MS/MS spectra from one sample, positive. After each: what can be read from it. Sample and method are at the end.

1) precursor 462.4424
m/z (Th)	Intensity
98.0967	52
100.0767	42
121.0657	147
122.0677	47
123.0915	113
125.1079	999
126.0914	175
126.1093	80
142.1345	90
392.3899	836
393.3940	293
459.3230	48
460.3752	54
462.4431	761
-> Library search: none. Formula candidates: C29H56N3O+ (60% of fragment height). The first would be C29H55N3O as [M+H]+. Under C29H56N3O+: main product ions: 392.3899 C26H50NO+, 142.1345 C7H16N3+, 126.0914 C7H12NO+, 125.1079 C7H13N2+, 123.0915 C7H11N2+, 121.0657 C8H9O+, 100.0767 C5H10NO+, 98.0967 C6H12N+. Eluted at 10.0 min.

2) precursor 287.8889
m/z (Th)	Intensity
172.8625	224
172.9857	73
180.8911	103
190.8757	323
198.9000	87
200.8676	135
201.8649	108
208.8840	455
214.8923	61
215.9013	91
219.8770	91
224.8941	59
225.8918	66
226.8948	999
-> Likely inorganic or metal-containing ion. (p = 0.80). Eluted at 12.6 min.

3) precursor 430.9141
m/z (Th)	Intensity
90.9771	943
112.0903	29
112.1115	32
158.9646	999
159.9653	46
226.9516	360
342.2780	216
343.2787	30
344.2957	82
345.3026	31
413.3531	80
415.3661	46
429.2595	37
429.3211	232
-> Likely salt cluster ion: C6H6O12Na7+. (p = 0.84). Eluted at 12.3 min.

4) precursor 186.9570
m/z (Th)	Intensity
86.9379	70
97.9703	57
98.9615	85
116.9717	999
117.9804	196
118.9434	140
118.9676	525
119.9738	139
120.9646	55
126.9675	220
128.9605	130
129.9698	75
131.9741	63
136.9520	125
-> Likely inorganic or metal-containing ion. (p = 0.80). Eluted at 12.5 min.

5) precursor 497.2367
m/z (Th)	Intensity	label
123.0420	999
137.0576	690	C6H10NaO2+
177.0912	500	C11H13O2+
179.0688	381	C8H12NaO3+
181.0840	987	C8H14NaO3+
193.0852	601
209.0801	625
223.0974	403	C12H15O4+
235.1345	381
237.1109	553	C11H18NaO4+
267.1216	584	C12H20NaO5+
295.1505	548
494.5644	398
495.2572	693
-> C23H38NaO10+; most likely C23H38O10 as [M+Na]+. No structure assigned. A better scan would help confirm this. (p = 0.81). Eluted at 10.7 min.

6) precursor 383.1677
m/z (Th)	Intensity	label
121.0629	393	C6H10NaO+
123.0394	758
137.0572	416	C6H10NaO2+
179.0676	999	C8H12NaO3+
179.1083	413
181.0825	439
193.0841	493	C9H14NaO3+
209.0787	601	C9H14NaO4+
223.0947	439	C10H16NaO4+
237.1098	647	C11H18NaO4+
253.1077	413	C13H17O5+
255.1206	599	C11H20NaO5+
381.1933	650
383.1670	380	C17H28NaO8+ (precursor)
-> C17H28NaO8+; most likely C17H28O8 as [M+Na]+. No structure assigned. (p = 0.78). Eluted at 11.6 min.

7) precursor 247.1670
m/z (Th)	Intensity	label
107.0602	101	C6H7N2+
124.0869	999	C6H10N3+
125.0940	53
148.0906	163
165.1124	66
-> Ion formula probably C12H19N6+. (p = 0.74). Eluted at 10.6 min.

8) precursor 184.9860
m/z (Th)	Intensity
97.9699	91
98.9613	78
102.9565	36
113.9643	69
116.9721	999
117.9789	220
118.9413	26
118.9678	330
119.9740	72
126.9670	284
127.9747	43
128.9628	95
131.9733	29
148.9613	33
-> Likely inorganic or metal-containing ion. (p = 0.80). Eluted at 12.4 min.

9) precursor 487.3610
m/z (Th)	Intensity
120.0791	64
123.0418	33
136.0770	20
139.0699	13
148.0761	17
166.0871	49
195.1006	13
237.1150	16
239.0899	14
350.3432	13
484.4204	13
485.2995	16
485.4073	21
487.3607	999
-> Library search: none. No formula scored well. Fragments with one fitting formula: 166.0871 C9H12NO2+. Eluted at 10.1 min.

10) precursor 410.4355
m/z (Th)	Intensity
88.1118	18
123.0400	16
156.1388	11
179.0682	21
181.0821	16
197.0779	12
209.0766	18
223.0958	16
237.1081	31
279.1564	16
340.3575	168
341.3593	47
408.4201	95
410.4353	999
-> [M+H]+ of C27H55NO; probably N-pentyldocosanamide, CCCCCCCCCCCCCCCCCCCCCC(=O)NCCCCC or a near isomer. Eluted at 11.4 min.

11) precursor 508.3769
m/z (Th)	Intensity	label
132.1020	20	C6H14NO2+
137.0615	17
163.0734	16	C8H12NaO2+
179.0674	16	C8H12NaO3+
181.0819	15
188.0686	123	C9H11NNaO2+
195.0992	16	C9H16NaO3+
209.0807	32	C12H12NNaO+•
237.1136	18	C14H16NNaO+•
251.1266	20
307.1536	14
321.1701	20
505.3116	22
508.3765	999	C31H51NNaO3+ (precursor)
-> C31H51NNaO3+; most likely C31H51NO3 as [M+Na]+. No structure assigned. This ion alone may not settle the call. (p = 0.90). Eluted at 9.9 min.

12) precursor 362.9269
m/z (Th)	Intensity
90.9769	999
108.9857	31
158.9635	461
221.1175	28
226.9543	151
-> Likely salt cluster ion: C5H5O10Na6+. (p = 0.94). Eluted at 12.3 min.

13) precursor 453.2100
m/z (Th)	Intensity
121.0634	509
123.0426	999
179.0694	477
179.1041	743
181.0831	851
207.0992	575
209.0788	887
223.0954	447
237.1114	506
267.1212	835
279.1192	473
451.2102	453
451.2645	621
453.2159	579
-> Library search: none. No formula scored well. Eluted at 12.1 min.

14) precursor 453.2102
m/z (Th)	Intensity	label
121.0647	418	C8H9O+
123.0416	498
165.0530	420	C7H10NaO3+
179.0686	392	C8H12NaO3+
181.0829	480	C8H14NaO3+
209.0786	999	C9H14NaO4+
223.0940	526	C10H16NaO4+
237.1090	572
251.0962	351
251.1277	353	C14H19O4+
323.1446	528
451.1922	399
451.2326	685
451.2570	604
-> Ion formula probably C21H34NaO9+. (p = 0.79). Eluted at 10.9 min.

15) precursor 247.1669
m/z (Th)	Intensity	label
83.0595	54	C4H7N2+
107.0614	31
124.0871	999	C6H10N3+
125.0887	57
126.0977	25
148.0870	266	C8H10N3+ loss of C4H9N3
165.0849	21
165.1140	101	C8H13N4+ loss of C4H6N2
-> Ion formula probably C12H19N6+. (p = 0.74). Eluted at 12.2 min.

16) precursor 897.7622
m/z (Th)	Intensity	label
121.0650	60	C8H9O+
138.0918	83	C8H12NO+
436.3791	42	C27H50NO3+
437.3842	31
458.3620	901
459.3654	342
460.3768	999	C27H51NNaO3+
461.3803	292
462.3839	46
-> Tentatively the lipid FA 24:1 amide of alanine (C27H51NO3, [2M+Na]+). This ion alone may not settle the call. (p = 0.63). Eluted at 9.8 min.

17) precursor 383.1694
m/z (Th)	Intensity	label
121.0627	537	C6H10NaO+
123.0427	972
135.0789	335	C7H12NaO+
137.0600	425	C8H9O2+
179.0700	547	C10H11O3+
181.0868	522	C10H13O3+
183.0658	379	C9H11O4+
193.0852	423
195.0987	462	C9H16NaO3+
197.0791	515	C8H14NaO4+
237.1102	804	C11H18NaO4+
255.1217	999	C11H20NaO5+
295.1566	345
381.1910	464
-> C17H28NaO8+; most likely C17H28O8 as [M+Na]+. No structure assigned. (p = 0.84). Eluted at 12.1 min.

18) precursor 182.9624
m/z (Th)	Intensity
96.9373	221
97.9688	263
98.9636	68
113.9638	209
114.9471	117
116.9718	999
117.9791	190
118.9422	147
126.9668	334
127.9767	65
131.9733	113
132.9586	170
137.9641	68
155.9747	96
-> Likely inorganic or metal-containing ion. (p = 0.80). Eluted at 12.4 min.

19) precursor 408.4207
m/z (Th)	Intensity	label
88.1132	105	C5H14N+
156.1387	41	C9H18NO+
170.1553	64
184.1699	74	C11H22NO+
198.1876	46
212.2012	33	C13H26NO+
226.2173	37	C14H28NO+
237.1103	29
240.2327	30	C15H30NO+
268.2647	35	C17H34NO+
296.2935	35
310.3116	29	C20H40NO+ loss of C7H14
338.3416	31	C22H44NO+ loss of C5H10
408.4212	999	C27H54NO+ (precursor)
-> [M+H]+ of C27H53NO; a weak lead is CCCCCCCCC=CCCCCCCCCCCCC(=O)NCCCCC or something close to it. (p = 0.59). Eluted at 10.7 min.
Candidates for C27H53NO [M+H]+, with the chance of each: CCCCCCCCC=CCCCCCCCCCCCC(=O)NCCCCC: 0.59; none of these: 0.41

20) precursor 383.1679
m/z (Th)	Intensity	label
121.0607	249
123.0416	999
137.0572	257	C6H10NaO2+
179.0704	382	C10H11O3+
181.0833	353	C8H14NaO3+
195.0995	462	C9H16NaO3+
197.0756	404
209.0790	452	C9H14NaO4+
237.1112	528
251.1216	390
253.1091	249
255.1186	559
267.1209	251	C12H20NaO5+
381.1904	478
-> C17H28NaO8+; most likely C17H28O8 as [M+Na]+. No structure assigned. (p = 0.86). Eluted at 11.2 min.

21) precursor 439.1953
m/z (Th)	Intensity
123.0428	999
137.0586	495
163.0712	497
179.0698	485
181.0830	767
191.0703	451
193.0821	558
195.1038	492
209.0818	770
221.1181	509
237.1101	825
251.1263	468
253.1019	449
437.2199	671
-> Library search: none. No formula scored well. Eluted at 11.5 min.

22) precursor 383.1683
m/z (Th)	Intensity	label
121.0635	417	C6H10NaO+
123.0429	999
137.0567	559	C6H10NaO2+
151.0728	336	C7H12NaO2+
179.0690	850	C8H12NaO3+
179.1049	395	C9H16NaO2+
181.0823	516
183.0633	359	C7H12NaO4+
193.0853	559	C11H13O3+
195.0998	336	C9H16NaO3+
209.0793	465	C9H14NaO4+
249.1110	448	C12H18NaO4+
255.1206	678	C11H20NaO5+
381.1897	736
-> C17H28NaO8+; most likely C17H28O8 as [M+Na]+. No structure assigned. (p = 0.85). Eluted at 10.0 min.

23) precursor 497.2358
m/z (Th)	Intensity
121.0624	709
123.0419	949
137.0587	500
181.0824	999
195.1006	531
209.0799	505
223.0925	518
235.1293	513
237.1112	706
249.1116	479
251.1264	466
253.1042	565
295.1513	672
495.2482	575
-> Composition C23H38NaO10+; not identified further. A better scan would help confirm this. Eluted at 12.2 min.

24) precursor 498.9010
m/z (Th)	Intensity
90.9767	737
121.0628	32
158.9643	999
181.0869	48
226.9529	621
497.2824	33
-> Likely salt cluster ion: C7H3O10F6Na6+. (p = 0.96). Eluted at 12.3 min.

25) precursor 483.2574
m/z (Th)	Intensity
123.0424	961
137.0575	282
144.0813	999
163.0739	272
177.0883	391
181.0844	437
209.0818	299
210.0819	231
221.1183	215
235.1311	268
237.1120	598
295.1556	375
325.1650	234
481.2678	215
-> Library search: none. No formula scored well. Fragments with one fitting formula: 144.0813 C10H10N+. Eluted at 11.1 min.

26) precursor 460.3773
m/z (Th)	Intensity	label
95.0482	23
103.0541	30
121.0648	999	C8H9O+
122.0676	93
138.0925	147	C8H12NO+
139.0940	26
181.0861	28
235.0525	40
291.1144	53
347.1786	57
457.3499	228
458.3606	305
458.4007	208
460.3760	530	C27H51NNaO3+ (precursor)
-> Tentatively the lipid FA 24:1 amide of alanine (C27H51NO3, [M+Na]+). This ion alone may not settle the call. (p = 0.69). Eluted at 9.8 min.

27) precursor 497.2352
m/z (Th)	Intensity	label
123.0422	999
137.0582	380	C6H10NaO2+
165.0552	287	C9H9O3+
177.0880	299	C9H14NaO2+
179.0661	400
181.0829	562	C8H14NaO3+
193.0786	348
209.0770	489
211.0883	301
221.1184	292	C13H17O3+
237.1084	644
251.1240	317
280.1217	278
495.2525	319
-> C23H38NaO10+; most likely C23H38O10 as [M+Na]+. No structure assigned. A better scan would help confirm this. (p = 0.80). Eluted at 11.7 min.

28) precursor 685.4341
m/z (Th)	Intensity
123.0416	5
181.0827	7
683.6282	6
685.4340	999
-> Composition C42H63NaO4P+; not identified further. This ion alone may not settle the call. Eluted at 11.7 min.

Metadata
MS platform: maXis
Material: synthetic N-acyl amide mixture from C22:1 fatty acid
Method: LC-MS/MS positive mode, maXis Q-ToF
Run type: standard
Project: Synthetic mixtures of acyl amides
